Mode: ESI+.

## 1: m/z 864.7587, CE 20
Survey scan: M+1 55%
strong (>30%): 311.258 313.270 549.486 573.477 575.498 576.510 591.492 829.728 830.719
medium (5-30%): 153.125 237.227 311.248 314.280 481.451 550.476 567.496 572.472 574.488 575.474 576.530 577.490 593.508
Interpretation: Ion formula probably C53H102NO7+. This scan alone may not settle the call. It comes off at 401 s.

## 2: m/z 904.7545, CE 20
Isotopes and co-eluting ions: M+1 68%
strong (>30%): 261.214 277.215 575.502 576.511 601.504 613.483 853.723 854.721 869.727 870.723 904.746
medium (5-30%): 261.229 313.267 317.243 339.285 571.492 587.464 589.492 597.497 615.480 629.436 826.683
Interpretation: Ion formula probably C55H102NO8+. This scan alone may not settle the call. Confidence 0.72. It comes off at 402 s.
Annotated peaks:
- 277.215: C18H29O2+
- 571.492: C34H67O6+
- 575.502: C37H67O4+
- 576.511: C37H68O4+•
- 587.464: C37H63O5+
- 601.504: C35H69O7+
- 615.480: C35H67O8+
- 854.721: C54H96NO6+
- 869.727: C55H97O7+
- 870.723: C54H96NO7+

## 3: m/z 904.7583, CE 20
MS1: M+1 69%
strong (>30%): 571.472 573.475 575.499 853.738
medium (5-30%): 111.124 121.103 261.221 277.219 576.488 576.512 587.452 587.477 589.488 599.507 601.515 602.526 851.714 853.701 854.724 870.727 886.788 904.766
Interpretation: Ion formula probably C55H102NO8+. Confidence 0.78. It comes off at 399 s.
Annotated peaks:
- 261.221: C18H29O+
- 571.472: C37H63O4+
- 576.512: C37H68O4+•
- 587.452: C33H63O8+
- 599.507: C39H67O4+
- 601.515: C39H69O4+
- 602.526: C39H70O4+•
- 851.714: C55H95O6+
- 854.724: C54H96NO6+
- 870.727: C55H98O7+•
- 904.766: precursor

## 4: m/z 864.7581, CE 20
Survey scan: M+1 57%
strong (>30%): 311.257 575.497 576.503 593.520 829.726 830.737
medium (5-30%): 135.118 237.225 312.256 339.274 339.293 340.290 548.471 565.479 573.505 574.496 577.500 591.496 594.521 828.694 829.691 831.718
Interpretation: Ion formula probably C53H102NO7+. This scan alone may not settle the call. It comes off at 397 s.

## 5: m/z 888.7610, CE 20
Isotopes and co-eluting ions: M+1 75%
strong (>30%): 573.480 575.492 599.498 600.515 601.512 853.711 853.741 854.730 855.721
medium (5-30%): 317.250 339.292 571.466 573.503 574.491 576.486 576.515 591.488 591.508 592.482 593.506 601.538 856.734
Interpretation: Ion formula probably C55H102NO7+. This scan alone may not settle the call. It comes off at 399 s.

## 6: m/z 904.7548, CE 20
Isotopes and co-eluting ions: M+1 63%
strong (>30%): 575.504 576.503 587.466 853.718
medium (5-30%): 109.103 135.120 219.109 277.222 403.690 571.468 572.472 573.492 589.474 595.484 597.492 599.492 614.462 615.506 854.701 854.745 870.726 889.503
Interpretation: Ion formula probably C55H102NO8+. Confidence 0.74. It comes off at 401 s.
Annotated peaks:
- 575.504: C37H67O4+
- 587.466: C37H63O5+
- 589.474: C36H63NO5+•
- 595.484: C35H65NO6+•
- 614.462: C34H64NO8+
- 853.718: C54H95NO6+•
- 854.701: C54H94O7+•
- 854.745: C51H100NO8+
- 870.726: C55H98O7+•

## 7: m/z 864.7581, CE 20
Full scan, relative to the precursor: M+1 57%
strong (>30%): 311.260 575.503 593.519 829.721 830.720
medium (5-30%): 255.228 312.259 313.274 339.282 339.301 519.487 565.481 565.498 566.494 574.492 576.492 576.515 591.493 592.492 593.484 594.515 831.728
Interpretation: Ion formula probably C53H102NO7+. This scan alone may not settle the call. Confidence 0.72. It comes off at 397 s.
Annotated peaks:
- 311.260: C22H33N+•
- 313.274: C19H37O3+
- 565.481: C35H65O5+
- 575.503: C37H67O4+
- 576.515: C37H68O4+•
- 592.492: C36H66NO5+
- 830.720: C52H96NO6+

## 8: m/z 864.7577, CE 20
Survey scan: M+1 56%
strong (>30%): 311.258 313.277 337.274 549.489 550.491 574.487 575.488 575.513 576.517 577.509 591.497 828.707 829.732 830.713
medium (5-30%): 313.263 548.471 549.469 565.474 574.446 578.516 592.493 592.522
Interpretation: Ion formula probably C53H102NO7+. Confidence 0.61. It comes off at 402 s.
Annotated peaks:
- 311.258: C19H35O3+
- 313.277: C22H35N+•
- 337.274: C21H37O3+
- 548.471: C34H62NO4+
- 549.469: C31H65O7+
- 549.489: C35H65O4+
- 575.488: C33H67O7+
- 576.517: C33H70NO6+
- 577.509: C36H67NO4+•
- 578.516: C36H68NO4+
- 591.497: C37H67O5+
- 592.493: C36H66NO5+
- 829.732: C53H97O6+

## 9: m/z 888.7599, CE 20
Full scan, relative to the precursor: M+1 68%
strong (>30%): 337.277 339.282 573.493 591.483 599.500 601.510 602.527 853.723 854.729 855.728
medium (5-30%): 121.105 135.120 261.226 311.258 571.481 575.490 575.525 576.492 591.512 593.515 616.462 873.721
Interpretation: Ion formula probably C55H102NO7+. Confidence 0.57. It comes off at 400 s.
Annotated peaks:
- 311.258: C19H35O3+
- 337.277: C24H35N+•
- 575.490: C33H67O7+
- 575.525: C34H71O6+
- 591.483: C36H65NO5+•
- 593.515: C37H69O5+
- 599.500: C39H67O4+
- 601.510: C38H67NO4+•
- 602.527: C39H70O4+•
- 853.723: C55H97O6+
- 854.729: C54H96NO6+
- 855.728: C54H97NO6+•

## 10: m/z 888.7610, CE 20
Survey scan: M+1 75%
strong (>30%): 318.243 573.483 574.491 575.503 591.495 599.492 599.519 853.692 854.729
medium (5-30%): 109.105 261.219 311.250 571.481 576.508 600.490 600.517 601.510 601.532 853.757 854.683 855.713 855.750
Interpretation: Ion formula probably C55H102NO7+. It comes off at 398 s.

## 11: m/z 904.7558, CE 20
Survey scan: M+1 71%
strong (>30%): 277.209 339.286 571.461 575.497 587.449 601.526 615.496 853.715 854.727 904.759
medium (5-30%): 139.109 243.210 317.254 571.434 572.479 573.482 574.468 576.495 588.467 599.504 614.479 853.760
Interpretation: Ion formula probably C55H102NO8+. This scan alone may not settle the call. Confidence 0.76. It comes off at 400 s.
Annotated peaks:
- 243.210: C18H27+
- 571.461: C36H61NO4+•
- 572.479: C37H64O4+•
- 574.468: C32H64NO7+
- 587.449: C33H63O8+
- 599.504: C39H67O4+
- 615.496: C39H67O5+
- 853.715: C54H95NO6+•
- 854.727: C54H96NO6+
- 904.759: precursor

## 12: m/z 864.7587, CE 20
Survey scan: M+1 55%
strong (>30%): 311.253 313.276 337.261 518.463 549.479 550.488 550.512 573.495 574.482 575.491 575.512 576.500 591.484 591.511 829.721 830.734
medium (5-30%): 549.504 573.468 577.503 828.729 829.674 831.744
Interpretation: Ion formula probably C53H102NO7+. This scan alone may not settle the call. Confidence 0.72. It comes off at 401 s.
Annotated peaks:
- 313.276: C22H35N+•
- 337.261: C20H35NO3+•
- 576.500: C36H66NO4+
- 577.503: C33H69O7+
- 591.484: C36H65NO5+•
- 830.734: C53H98O6+•

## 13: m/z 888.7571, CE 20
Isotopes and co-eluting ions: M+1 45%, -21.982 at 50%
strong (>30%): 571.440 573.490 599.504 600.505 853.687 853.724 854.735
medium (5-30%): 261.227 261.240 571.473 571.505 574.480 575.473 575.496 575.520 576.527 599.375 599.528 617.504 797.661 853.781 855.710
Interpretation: Ion formula probably C55H102NO7+. This scan alone may not settle the call. Confidence 0.84. It comes off at 397 s.
Annotated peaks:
- 571.473: C37H63O4+
- 571.505: C38H67O3+
- 573.490: C37H65O4+
- 599.504: C39H67O4+
- 617.504: C38H67NO5+•
- 853.724: C55H97O6+
- 854.735: C55H98O6+•

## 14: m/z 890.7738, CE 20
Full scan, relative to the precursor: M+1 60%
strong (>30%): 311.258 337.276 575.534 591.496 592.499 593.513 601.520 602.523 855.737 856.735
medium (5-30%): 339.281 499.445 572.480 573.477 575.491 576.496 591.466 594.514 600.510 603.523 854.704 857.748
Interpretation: The ion is C55H104NO7+. This scan alone may not settle the call. Confidence 0.96. It comes off at 402 s.
Annotated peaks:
- 311.258: C19H35O3+
- 572.480: C37H64O4+•
- 573.477: C36H63NO4+•
- 591.466: C36H63O6+
- 591.496: C37H67O5+
- 593.513: C37H69O5+
- 600.510: C39H68O4+•
- 601.520: C39H69O4+
- 602.523: C39H70O4+•
- 856.735: C54H98NO6+
- 857.748: C54H99NO6+•

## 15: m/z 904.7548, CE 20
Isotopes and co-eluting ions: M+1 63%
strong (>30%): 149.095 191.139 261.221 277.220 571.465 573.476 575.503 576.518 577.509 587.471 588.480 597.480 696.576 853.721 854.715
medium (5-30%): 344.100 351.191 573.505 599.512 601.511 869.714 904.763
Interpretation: Ion formula probably C55H102NO8+. This scan alone may not settle the call. Confidence 0.72. It comes off at 401 s.
Annotated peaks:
- 149.095: C10H13O+
- 261.221: C18H29O+
- 573.505: C34H69O6+
- 575.503: C37H67O4+
- 576.518: C33H70NO6+
- 588.480: C33H66NO7+
- 601.511: C38H67NO4+•
- 696.576: C41H78NO7+
- 853.721: C54H95NO6+•
- 904.763: precursor

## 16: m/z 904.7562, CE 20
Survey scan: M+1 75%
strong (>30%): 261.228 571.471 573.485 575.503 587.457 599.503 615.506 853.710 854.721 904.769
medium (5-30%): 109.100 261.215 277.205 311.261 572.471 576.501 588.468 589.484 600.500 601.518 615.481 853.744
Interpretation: Ion formula probably C55H102NO8+. Confidence 0.55. It comes off at 397 s.
Annotated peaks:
- 277.205: C17H27NO2+•
- 311.261: C22H33N+•
- 571.471: C37H63O4+
- 572.471: C36H62NO4+
- 573.485: C37H65O4+
- 575.503: C37H67O4+
- 576.501: C36H66NO4+
- 587.457: C36H61NO5+•
- 589.484: C37H65O5+
- 599.503: C39H67O4+
- 600.500: C38H66NO4+
- 601.518: C39H69O4+
- 615.481: C35H67O8+
- 853.710: C54H95NO6+•
- 854.721: C54H96NO6+
- 904.769: precursor

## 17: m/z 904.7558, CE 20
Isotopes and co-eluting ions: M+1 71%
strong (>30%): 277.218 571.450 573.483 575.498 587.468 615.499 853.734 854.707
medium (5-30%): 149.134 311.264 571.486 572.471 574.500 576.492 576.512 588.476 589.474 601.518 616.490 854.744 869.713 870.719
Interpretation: Ion formula probably C55H102NO8+. It comes off at 399 s.

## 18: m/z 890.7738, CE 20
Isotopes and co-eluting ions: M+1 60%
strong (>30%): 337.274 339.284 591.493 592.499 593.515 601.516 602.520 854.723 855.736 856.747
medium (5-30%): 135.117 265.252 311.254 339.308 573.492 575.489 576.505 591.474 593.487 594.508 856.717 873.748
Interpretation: The ion is C55H104NO7+. This scan alone may not settle the call. It comes off at 402 s.

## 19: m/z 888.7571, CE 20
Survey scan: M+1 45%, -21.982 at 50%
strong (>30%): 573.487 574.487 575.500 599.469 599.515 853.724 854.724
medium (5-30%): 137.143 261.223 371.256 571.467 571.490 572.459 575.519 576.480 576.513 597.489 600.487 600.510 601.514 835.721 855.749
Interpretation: Ion formula probably C55H102NO7+. This scan alone may not settle the call. Confidence 0.85. It comes off at 398 s.
Annotated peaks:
- 371.256: C24H35O3+
- 571.490: C34H67O6+
- 573.487: C37H65O4+
- 575.500: C37H67O4+
- 576.480: C32H66NO7+
- 576.513: C37H68O4+•
- 600.487: C34H66NO7+
- 600.510: C39H68O4+•
- 835.721: C55H95O5+
- 853.724: C55H97O6+
- 854.724: C54H96NO6+

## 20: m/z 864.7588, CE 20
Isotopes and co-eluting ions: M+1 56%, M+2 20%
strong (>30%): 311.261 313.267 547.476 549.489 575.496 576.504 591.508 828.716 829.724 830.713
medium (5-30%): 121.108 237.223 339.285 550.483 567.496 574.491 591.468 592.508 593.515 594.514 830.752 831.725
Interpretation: Ion formula probably C53H102NO7+. This scan alone may not settle the call. It comes off at 400 s.

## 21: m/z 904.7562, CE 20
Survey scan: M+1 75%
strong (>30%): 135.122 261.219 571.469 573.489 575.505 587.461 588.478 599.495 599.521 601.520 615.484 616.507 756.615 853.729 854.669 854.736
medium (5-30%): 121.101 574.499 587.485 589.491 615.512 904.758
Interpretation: Ion formula probably C55H102NO8+. Confidence 0.82. It comes off at 397 s.
Annotated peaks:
- 571.469: C37H63O4+
- 573.489: C37H65O4+
- 574.499: C37H66O4+•
- 575.505: C37H67O4+
- 587.485: C34H67O7+
- 588.478: C37H64O5+•
- 599.521: C36H71O6+
- 601.520: C39H69O4+
- 615.484: C35H67O8+
- 616.507: C39H68O5+•
- 904.758: precursor

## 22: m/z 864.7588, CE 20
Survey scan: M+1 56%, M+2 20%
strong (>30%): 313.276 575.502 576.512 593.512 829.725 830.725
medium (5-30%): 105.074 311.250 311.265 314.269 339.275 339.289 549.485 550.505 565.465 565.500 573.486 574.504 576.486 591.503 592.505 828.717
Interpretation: Ion formula probably C53H102NO7+. Likely class: Glycerolipids. Confidence 0.74. It comes off at 400 s.
Annotated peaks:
- 313.276: C22H35N+•
- 314.269: C18H36NO3+
- 339.289: C21H39O3+
- 549.485: C35H65O4+
- 574.504: C33H68NO6+
- 575.502: C37H67O4+
- 576.486: C32H66NO7+
- 576.512: C37H68O4+•
- 592.505: C37H68O5+•
- 593.512: C37H69O5+
- 828.717: C53H96O6+•
- 829.725: C53H97O6+
- 830.725: C52H96NO6+

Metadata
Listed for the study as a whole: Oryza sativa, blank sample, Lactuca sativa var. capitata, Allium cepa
Instrument: Waters Xevo G2 Q-Tof
Sample metadata: organism: Persea americana; tissue: fruit storage parenchyma(fruit flesh)
Dataset: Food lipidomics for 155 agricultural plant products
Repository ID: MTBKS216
